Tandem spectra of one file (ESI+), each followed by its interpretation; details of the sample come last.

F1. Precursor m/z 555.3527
55.0548 <38> C4H7+
67.0547 <36> C5H7+
71.0859 <24> C5H11+
79.0545 <28> C6H7+
81.0701 <34> C6H9+
83.0857 <43> C6H11+
91.0543 <22> C7H7+
93.0701 <31> C7H9+
95.0494 <21> C6H7O+
95.0857 <28> C7H11+
97.1014 <76> C7H13+
107.0858 <40> C8H11+
109.1013 <25> C8H13+
117.0701 <24> C9H9+
125.0962 <100> C8H13O+
131.0858 <37> C10H11+
145.1013 <35> C11H13+
173.1327 <56> C13H17+
189.1124 <60> C9H17O4+
227.1280 <57> C12H19O4+
245.1384 <31> C12H21O5+
293.2110 <62> C18H29O3+
-> Tentative composition C30H51O9+. Retention 5.4 min.

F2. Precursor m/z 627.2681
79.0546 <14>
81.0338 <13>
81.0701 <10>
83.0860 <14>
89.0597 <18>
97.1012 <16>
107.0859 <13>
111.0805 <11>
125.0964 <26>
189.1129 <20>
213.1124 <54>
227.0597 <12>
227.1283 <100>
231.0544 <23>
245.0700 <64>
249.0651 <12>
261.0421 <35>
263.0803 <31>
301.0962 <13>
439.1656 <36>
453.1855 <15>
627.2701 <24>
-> Small ions: 125.0964 C8H13O+, 111.0805 C7H11O+, 107.0859 C8H11+, 97.1012 C7H13+, 89.0597 C4H9O2+, 83.0860 C6H11+, 81.0701 C6H9+, 81.0338 C5H5O+, 79.0546 C6H7+. Retention 5.4 min.

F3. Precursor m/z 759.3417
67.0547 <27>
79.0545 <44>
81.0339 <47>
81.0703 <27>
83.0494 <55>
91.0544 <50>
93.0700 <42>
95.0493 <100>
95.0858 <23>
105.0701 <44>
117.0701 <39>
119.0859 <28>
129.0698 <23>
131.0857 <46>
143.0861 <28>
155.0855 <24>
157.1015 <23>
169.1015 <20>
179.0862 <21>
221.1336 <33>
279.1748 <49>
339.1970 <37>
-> Small ions: 169.1015 C13H13+, 157.1015 C12H13+, 155.0855 C12H11+, 143.0861 C11H11+, 131.0857 C10H11+, 129.0698 C10H9+, 119.0859 C9H11+, 117.0701 C9H9+, 105.0701 C8H9+, 95.0858 C7H11+, 95.0493 C6H7O+, 93.0700 C7H9+, 91.0544 C7H7+, 83.0494 C5H7O+, 81.0703 C6H9+, 81.0339 C5H5O+, 79.0545 C6H7+, 67.0547 C5H7+. Candidate ion formulas, none certain: C36H55O17+ 0.44. Retention 5.4 min.

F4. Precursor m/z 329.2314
55.0549 <26> C4H7+
57.0704 <70> C4H9+
67.0546 <20> C5H7+
69.0704 <24> C5H9+
71.0859 <13> C5H11+
81.0701 <19> C6H9+
83.0858 <100> C6H11+
91.0542 <11> C7H7+
93.0701 <40> C7H9+
95.0857 <26> C7H11+
97.1014 <12> C7H13+
107.0860 <7> C8H11+
109.1014 <23> C8H13+
111.0805 <44> C7H11O+
121.1013 <6> C9H13+
125.0961 <13> C8H13O+
127.1119 <45> C8H15O+
129.0910 <17> C7H13O2+
133.1013 <5> C10H13+
159.1174 <6> C12H15+
201.1483 <49> C11H21O3+
245.0699 <12>
-> Tentative composition C18H33O5+. Retention 5.5 min.

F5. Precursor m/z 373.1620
55.0546 <12> C4H7+
57.0702 <9> C4H9+
67.0545 <12> C5H7+
69.0703 <19> C5H9+
71.0858 <10> C5H11+
81.0702 <23> C6H9+
83.0858 <30> C6H11+
93.0700 <15> C7H9+
95.0856 <28> C7H11+
97.1013 <19> C7H13+
107.0856 <13> C8H11+
109.1012 <15> C8H13+
111.0801 <10> C7H11O+
121.1009 <10> C9H13+
125.0961 <18> C8H13O+
133.1010 <11> C10H13+
145.1015 <14> C11H13+
147.1170 <36> C11H15+
148.1203 <31>
326.2559 <50>
327.2602 <15>
373.1610 <100> precursor
-> Tentative composition C19H26NaO6+. A better scan would help confirm this. Retention 5.5 min.

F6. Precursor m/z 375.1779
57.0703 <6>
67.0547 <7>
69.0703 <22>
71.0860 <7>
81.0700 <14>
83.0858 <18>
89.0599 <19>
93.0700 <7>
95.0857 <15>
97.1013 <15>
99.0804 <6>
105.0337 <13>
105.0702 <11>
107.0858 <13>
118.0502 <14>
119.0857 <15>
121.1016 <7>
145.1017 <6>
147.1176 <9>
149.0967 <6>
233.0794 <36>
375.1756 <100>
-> Small ions: 149.0967 C10H13O+, 147.1176 C11H15+, 145.1017 C11H13+, 121.1016 C9H13+, 119.0857 C9H11+, 118.0502 C4H8NO3+, 107.0858 C8H11+, 105.0702 C8H9+, 99.0804 C6H11O+, 97.1013 C7H13+, 95.0857 C7H11+, 93.0700 C7H9+, 89.0599 C4H9O2+, 83.0858 C6H11+, 81.0700 C6H9+, 71.0860 C5H11+, 69.0703 C5H9+, 67.0547 C5H7+, 57.0703 C4H9+. Candidate ion formulas, none certain: C16H32KO7+ 0.09. Retention 5.5 min.

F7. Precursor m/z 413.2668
55.0547 <2> C4H7+
67.0547 <4> C5H7+
69.0702 <3> C5H9+
79.0545 <4> C6H7+
81.0702 <7> C6H9+
83.0857 <4> C6H11+
93.0701 <4> C7H9+
95.0857 <9> C7H11+
97.1013 <8> C7H13+
105.0335 <3> C7H5O+
105.0697 <3> C8H9+
107.0858 <3> C8H11+
109.1014 <5> C8H13+
119.0854 <3> C9H11+
121.1012 <3> C9H13+
123.0806 <12> C8H11O+
125.0963 <7> C8H13O+
133.0648 <2> C9H9O+
141.0909 <3> C8H13O2+
189.1125 <3> C9H17O4+
227.1286 <4> C12H19O4+
413.2664 <100> precursor
-> [M+Na]+ of C24H38O4; probably 12-Ketolithocholic acid, CC(CCC(=O)O)C1CCC2C3CCC4CC(O)CCC4(C)C3CC(=O)C12C or a near isomer. This ion alone may not settle the call. Retention 5.4 min.

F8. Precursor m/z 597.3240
55.0548 <8> C4H7+
67.0546 <4> C5H7+
69.0339 <2> C4H5O+
69.0703 <2> C5H9+
79.0545 <6> C6H7+
81.0701 <4> C6H9+
83.0857 <9> C6H11+
97.1013 <25> C7H13+
107.0857 <8> C8H11+
125.0963 <28> C8H13O+
135.0806 <2> C9H11O+
143.1068 <2> C8H15O2+
171.1021 <4> C9H15O3+
183.0996 <14> C8H16NaO3+
189.1123 <15> C9H17O4+
211.0945 <37> C9H16NaO4+
227.1283 <25> C12H19O4+
249.1100 <5> C12H18NaO4+
409.2199 <36> C20H34NaO7+
410.2239 <3>
437.2157 <15> C21H34NaO8+
597.3253 <100> precursor
-> Tentative composition C29H50NaO11+. Retention 5.5 min.

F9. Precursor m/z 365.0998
71.0859 <13> C5H11+
81.0701 <14> C6H9+
85.0651 <5> C5H9O+
93.0701 <11> C7H9+
95.0857 <14> C7H11+
99.0806 <14> C6H11O+
105.0702 <8> C8H9+
107.0857 <8> C8H11+
109.0648 <8> C7H9O+
109.1009 <8> C8H13+
111.0806 <8> C7H11O+
121.1014 <10> C9H13+
125.0599 <10> C7H9O2+
125.0962 <9> C8H13O+
133.1013 <8> C10H13+
149.0600 <8> C9H9O2+
149.0961 <10> C10H13O+
151.0751 <9> C9H11O2+
151.1121 <8>
211.0945 <9>
249.1474 <10>
365.0996 <100> precursor
-> Tentative composition C19H18NaO6+. A better scan would help confirm this. Retention 5.4 min.

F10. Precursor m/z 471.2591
55.0548 <35> C4H7+
67.0546 <35> C5H7+
79.0545 <30> C6H7+
81.0702 <49> C6H9+
83.0494 <26> C5H7O+
83.0857 <42> C6H11+
93.0699 <38> C7H9+
95.0857 <34> C7H11+
97.1014 <76> C7H13+
107.0856 <51> C8H11+
109.1014 <39> C8H13+
111.0441 <34> C6H7O2+
119.0859 <37> C9H11+
121.1014 <60> C9H13+
125.0964 <100> C8H13O+
135.1170 <43> C10H15+
145.1017 <29> C11H13+
163.1120 <65> C11H15O+
181.1227 <33> C11H17O2+
189.1126 <38> C9H17O4+
227.1277 <64> C12H19O4+
471.2578 <25> precursor
-> Tentative composition C24H39O9+. Retention 5.4 min.

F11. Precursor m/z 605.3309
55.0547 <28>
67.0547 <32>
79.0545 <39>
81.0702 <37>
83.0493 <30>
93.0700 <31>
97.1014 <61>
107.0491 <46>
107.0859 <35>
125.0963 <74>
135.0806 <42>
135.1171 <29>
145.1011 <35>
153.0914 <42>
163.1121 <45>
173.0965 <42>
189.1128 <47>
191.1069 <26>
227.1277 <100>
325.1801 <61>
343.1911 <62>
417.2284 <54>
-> Candidate ion formulas, none certain: C33H49O10+ 0.59. Top candidate: [M+H]+ of C33H48O10. Assuming C33H49O10+: fragment formulas: 417.2284 C24H33O6+, 343.1911 C21H27O4+, 325.1801 C21H25O3+, 227.1277 C12H19O4+, 191.1069 C12H15O2+, 189.1128 C9H17O4+, 173.0965 C12H13O+, 163.1121 C11H15O+, 153.0914 C9H13O2+, 145.1011 C11H13+, 135.1171 C10H15+, 135.0806 C9H11O+, 125.0963 C8H13O+, 107.0859 C8H11+, 107.0491 C7H7O+, 97.1014 C7H13+, 93.0700 C7H9+, 83.0493 C5H7O+, 81.0702 C6H9+, 79.0545 C6H7+, 67.0547 C5H7+, 55.0547 C4H7+. Retention 5.4 min.

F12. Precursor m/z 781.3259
67.0546 <46> C5H7+
79.0545 <75> C6H7+
81.0337 <72> C5H5O+
81.0701 <43> C6H9+
83.0493 <40> C5H7O+
91.0544 <100> C7H7+
93.0701 <70> C7H9+
95.0492 <71> C6H7O+
105.0701 <61> C8H9+
117.0701 <65> C9H9+
119.0855 <34> C9H11+
129.0699 <54> C10H9+
131.0857 <74> C10H11+
141.0700 <29> C11H9+
143.0859 <41> C11H11+
155.0853 <34> C12H11+
157.1015 <43> C12H13+
167.0858 <37> C13H11+
169.1015 <35> C13H13+
181.1017 <25> C14H13+
195.1166 <47> C15H15+
279.1742 <79> C20H23O+
-> Ion C36H54NaO17+, likely [M+Na]+ of C36H54O17; structure open. This ion alone may not settle the call. Retention 5.4 min.

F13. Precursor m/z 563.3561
71.0497 <4> C4H7O+
81.0702 <5> C6H9+
83.0494 <5> C5H7O+
89.0598 <11>
95.0494 <5> C6H7O+
95.0857 <16> C7H11+
97.1013 <4> C7H13+
105.0698 <4> C8H9+
107.0856 <5> C8H11+
125.0966 <5> C8H13O+
149.0592 <5> C9H9O2+
149.0965 <5> C10H13O+
165.0900 <4>
193.1208 <6> C10H18NaO2+
347.2195 <6> C19H32NaO4+
361.2365 <5>
363.2144 <20> C19H32NaO5+
389.2300 <4> C21H34NaO5+
421.2593 <18> C24H37O6+
447.2742 <18> C24H40NaO6+
505.3150 <11>
563.3582 <100> precursor
-> Ion C30H52NaO8+, likely [M+Na]+ of C30H52O8; structure open. A better scan would help confirm this. Retention 5.5 min.
Ranked candidates for C30H52O8 [M+Na]+: CC(C)(O)C=CCC(C)(O)C1CCC(C)(C2CCC(C3(C)CCC(C(C)(O)CC=CC(C)(C)OO)O3)O2)O1 (17%); not listed (83%)

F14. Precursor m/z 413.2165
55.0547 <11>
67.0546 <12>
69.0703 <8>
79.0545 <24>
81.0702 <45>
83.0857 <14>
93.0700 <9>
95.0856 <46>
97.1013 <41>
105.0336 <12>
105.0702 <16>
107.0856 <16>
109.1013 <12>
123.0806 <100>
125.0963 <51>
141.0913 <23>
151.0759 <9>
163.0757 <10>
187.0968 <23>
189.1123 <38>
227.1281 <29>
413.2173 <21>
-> Candidate ion formulas, none certain: C21H33O8+ 0.83. Top candidate: [M+H]+ of C21H32O8. Assuming C21H33O8+: fragments: 227.1281 C12H19O4+, 189.1123 C9H17O4+, 187.0968 C9H15O4+, 163.0757 C10H11O2+, 151.0759 C9H11O2+, 141.0913 C8H13O2+, 125.0963 C8H13O+, 123.0806 C8H11O+, 109.1013 C8H13+, 107.0856 C8H11+, 105.0702 C8H9+, 105.0336 C7H5O+, 97.1013 C7H13+, 95.0856 C7H11+, 93.0700 C7H9+, 83.0857 C6H11+, 81.0702 C6H9+, 79.0545 C6H7+, 69.0703 C5H9+, 67.0546 C5H7+, 55.0547 C4H7+. Retention 5.4 min.

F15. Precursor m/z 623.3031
55.0549 <6> C4H7+
67.0546 <14> C5H7+
79.0545 <16> C6H7+
81.0339 <12> C5H5O+
81.0701 <12> C6H9+
83.0493 <9> C5H7O+
83.0858 <12> C6H11+
93.0700 <13> C7H9+
95.0858 <16> C7H11+
97.1013 <23> C7H13+
107.0859 <12> C8H11+
123.0805 <19> C8H11O+
125.0964 <35> C8H13O+
135.1171 <6> C10H15+
163.1126 <10> C11H15O+
189.1122 <16> C9H17O4+
209.0789 <100> C9H14NaO4+
211.0943 <31> C9H16NaO4+
227.1279 <34> C12H19O4+
435.1984 <26> C21H32NaO8+
437.2133 <21>
623.3040 <98> precursor
-> Tentative composition C30H48NaO12+. Retention 5.5 min.

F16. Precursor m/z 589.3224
55.0548 <31> C4H7+
67.0547 <24> C5H7+
79.0545 <22> C6H7+
81.0337 <18> C5H5O+
81.0700 <27> C6H9+
83.0494 <29> C5H7O+
83.0858 <43> C6H11+
93.0700 <19> C7H9+
95.0858 <21> C7H11+
97.1014 <62> C7H13+
107.0856 <35> C8H11+
111.0806 <26> C7H11O+
123.0807 <18> C8H11O+
125.0964 <79> C8H13O+
137.0601 <22> C8H9O2+
153.0914 <29> C9H13O2+
175.0966 <25> C8H15O4+
189.1124 <59> C9H17O4+
203.1073 <52> C13H15O2+
213.1122 <30> C11H17O4+
227.1281 <100> C12H19O4+
401.2196 <23>
-> Tentative composition C29H49O12+. This ion alone may not settle the call. Retention 5.4 min.

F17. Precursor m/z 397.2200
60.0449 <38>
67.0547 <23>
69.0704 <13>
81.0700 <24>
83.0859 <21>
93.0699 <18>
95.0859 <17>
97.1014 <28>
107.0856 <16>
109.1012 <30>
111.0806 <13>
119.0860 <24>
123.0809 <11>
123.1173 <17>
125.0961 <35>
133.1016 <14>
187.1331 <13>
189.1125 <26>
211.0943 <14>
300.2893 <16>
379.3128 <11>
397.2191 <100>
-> Small ions: 133.1016 C10H13+, 125.0961 C8H13O+, 123.1173 C9H15+, 123.0809 C8H11O+, 119.0860 C9H11+, 111.0806 C7H11O+, 109.1012 C8H13+, 107.0856 C8H11+, 97.1014 C7H13+, 95.0859 C7H11+, 93.0699 C7H9+, 83.0859 C6H11+, 81.0700 C6H9+, 69.0704 C5H9+, 67.0547 C5H7+, 60.0449 C2H6NO+. Retention 5.5 min.

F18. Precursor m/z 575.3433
55.0548 <16> C4H7+
67.0547 <12> C5H7+
79.0545 <10> C6H7+
81.0701 <8> C6H9+
83.0857 <18> C6H11+
93.0701 <6> C7H9+
97.1013 <70> C7H13+
107.0857 <20> C8H11+
125.0963 <100> C8H13O+
135.0806 <8> C9H11O+
143.1069 <11> C8H15O2+
153.0913 <15> C9H13O2+
171.1018 <17> C9H15O3+
189.1124 <93> C9H17O4+
227.1282 <76> C12H19O4+
228.1314 <5>
245.1384 <22> C12H21O5+
369.2279 <31> C20H33O6+
387.2384 <35> C20H35O7+
397.2222 <9> C21H33O7+
415.2336 <19> C21H35O8+
539.3206 <10> C29H47O9+ (2 H2O lost)
-> Tentative composition C29H51O11+. Retention 5.5 min.

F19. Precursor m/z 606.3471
55.0548 <26> C4H7+
67.0547 <33> C5H7+
79.0544 <27> C6H7+
81.0337 <20> C5H5O+
81.0702 <27> C6H9+
83.0494 <19> C5H7O+
83.0857 <31> C6H11+
93.0699 <23> C7H9+
95.0857 <23> C7H11+
97.1012 <47> C7H13+
107.0493 <18> C7H7O+
107.0855 <29> C8H11+
125.0963 <70> C8H13O+
135.0806 <19> C9H11O+
153.0913 <29> C9H13O2+
163.1117 <24> C11H15O+
189.1124 <57> C9H17O4+
213.1118 <30> C11H17O4+
227.1280 <100> C12H19O4+
325.1802 <23> C21H25O3+
383.2068 <24> C20H31O7+
401.2194 <30> C20H33O8+
-> Tentative composition C29H52NO12+. Retention 5.4 min.

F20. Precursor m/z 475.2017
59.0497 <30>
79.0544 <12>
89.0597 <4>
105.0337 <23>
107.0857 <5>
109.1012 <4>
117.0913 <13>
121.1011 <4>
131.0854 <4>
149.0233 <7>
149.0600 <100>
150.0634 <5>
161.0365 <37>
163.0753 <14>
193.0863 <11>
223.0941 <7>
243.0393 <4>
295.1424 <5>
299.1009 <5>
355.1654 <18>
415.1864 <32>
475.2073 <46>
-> Small ions: 117.0913 C6H13O2+, 107.0857 C8H11+, 79.0544 C6H7+, 59.0497 C3H7O+. Retention 5.4 min.

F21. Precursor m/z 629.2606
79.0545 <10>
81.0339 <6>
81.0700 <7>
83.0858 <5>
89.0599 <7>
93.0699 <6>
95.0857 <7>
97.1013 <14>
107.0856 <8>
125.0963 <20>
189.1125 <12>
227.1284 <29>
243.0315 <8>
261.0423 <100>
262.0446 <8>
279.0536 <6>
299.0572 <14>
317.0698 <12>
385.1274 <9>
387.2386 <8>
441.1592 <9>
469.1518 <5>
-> Small ions: 125.0963 C8H13O+, 107.0856 C8H11+, 97.1013 C7H13+, 95.0857 C7H11+, 93.0699 C7H9+, 89.0599 C4H9O2+, 83.0858 C6H11+, 81.0700 C6H9+, 81.0339 C5H5O+, 79.0545 C6H7+. Retention 5.5 min.

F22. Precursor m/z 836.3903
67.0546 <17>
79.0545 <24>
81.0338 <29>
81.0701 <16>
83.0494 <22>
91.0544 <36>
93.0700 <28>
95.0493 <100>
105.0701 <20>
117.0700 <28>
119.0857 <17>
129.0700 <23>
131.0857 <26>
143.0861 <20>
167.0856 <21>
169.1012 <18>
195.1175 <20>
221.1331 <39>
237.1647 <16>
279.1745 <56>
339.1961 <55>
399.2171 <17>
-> Small ions: 169.1012 C13H13+, 143.0861 C11H11+, 131.0857 C10H11+, 129.0700 C10H9+, 119.0857 C9H11+, 117.0700 C9H9+, 105.0701 C8H9+, 95.0493 C6H7O+, 93.0700 C7H9+, 91.0544 C7H7+, 83.0494 C5H7O+, 81.0701 C6H9+, 81.0338 C5H5O+, 79.0545 C6H7+, 67.0546 C5H7+. Retention 5.4 min.

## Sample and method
Organism or sample type: Homo sapiens
Instrument: Q Exactive
Preparation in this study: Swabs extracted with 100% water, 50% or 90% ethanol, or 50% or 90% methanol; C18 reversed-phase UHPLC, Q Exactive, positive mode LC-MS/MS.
Extract: 90% methanol
Method: C18 RP-UHPLC Q Exactive positive
Swab type: S2
Material: feces
Project: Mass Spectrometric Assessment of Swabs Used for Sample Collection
Keywords: Swab, metabolomics, GNPS, feces
Repository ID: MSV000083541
